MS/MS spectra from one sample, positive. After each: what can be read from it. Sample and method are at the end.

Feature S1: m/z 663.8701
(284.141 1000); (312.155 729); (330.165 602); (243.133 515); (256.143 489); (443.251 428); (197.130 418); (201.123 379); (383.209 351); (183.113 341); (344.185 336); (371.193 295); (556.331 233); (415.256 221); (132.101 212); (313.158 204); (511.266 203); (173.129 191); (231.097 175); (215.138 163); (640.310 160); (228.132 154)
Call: No annotation. RT 272 s.

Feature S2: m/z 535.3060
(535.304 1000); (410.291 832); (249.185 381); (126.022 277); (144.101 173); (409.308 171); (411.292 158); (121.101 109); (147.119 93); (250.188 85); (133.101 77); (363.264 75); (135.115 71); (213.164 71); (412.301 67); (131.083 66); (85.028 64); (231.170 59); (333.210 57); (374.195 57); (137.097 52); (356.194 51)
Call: C25H47N2O8S+; most likely C25H46N2O8S as [M+H]+. No structure assigned. This scan alone may not settle the call. (p = 0.73). RT 273 s.
Annotated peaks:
m/z 85.028 C4H5O2+
m/z 121.101 C9H13+
m/z 126.022 C2H8NO3S+
m/z 133.101 C10H13+
m/z 144.101 C7H14NO2+
m/z 213.164 C16H21+
m/z 231.170 C11H23N2O3+
m/z 249.185 C16H25O2+
m/z 333.210 C17H33O4S+
m/z 363.264 C21H35N2O3+
m/z 410.291 C20H44NO5S+
m/z 535.304 C25H47N2O8S+ precursor
Possible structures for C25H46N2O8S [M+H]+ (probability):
C[N+](C)(C)CC(CC(=O)[O-])OC(=O)CCCCCCCC=CCCCCCC(=O)NCCS(=O)(=O)O (in silico): 0.16
other: 0.84

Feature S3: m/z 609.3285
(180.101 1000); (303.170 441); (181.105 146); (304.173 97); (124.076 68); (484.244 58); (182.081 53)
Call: C33H45N4O7+; most likely C33H44N4O7 as [M+H]+. No structure assigned. Class: Tetrapyrroles and derivatives. (p = 0.87). RT 274 s.
Annotated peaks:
m/z 124.076 C7H10NO+
m/z 180.101 C10H14NO2+
m/z 182.081 C9H12NO3+
m/z 303.170 C17H23N2O3+
Possible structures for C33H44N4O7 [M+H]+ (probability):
CCC1=C(C)C(Cc2[nH]c(Cc3[nH]c(CC4NC(=O)C(C)=C4CCO)c(C)c3CCC(=O)O)c(CCC(=O)O)c2C)NC1=O: 0.30
CC=C1C(=O)NC(Cc2[nH]c(Cc3[nH]c(=CC4NC(=O)C(C)C4CC)c(=CO)c3CCC(=O)O)c(CCC(=O)O)c2C)C1C: 0.04
CCC1C(=O)NC(Cc2[nH]c(Cc3[nH]c(C=C4NC(=O)C(C)C4CC)c(C)c3CCC(=O)O)c(CCC(=O)O)c2C)C1=CO: 0.04
other: 0.62

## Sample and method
Organism: Acinonyx jubatus
Mass spectrometer: maXis
Time: DAY 15
Material: feces
Treatment: diet change to new meat diet
Health: healthy
Method: C18 positive ESI maXis
Dataset: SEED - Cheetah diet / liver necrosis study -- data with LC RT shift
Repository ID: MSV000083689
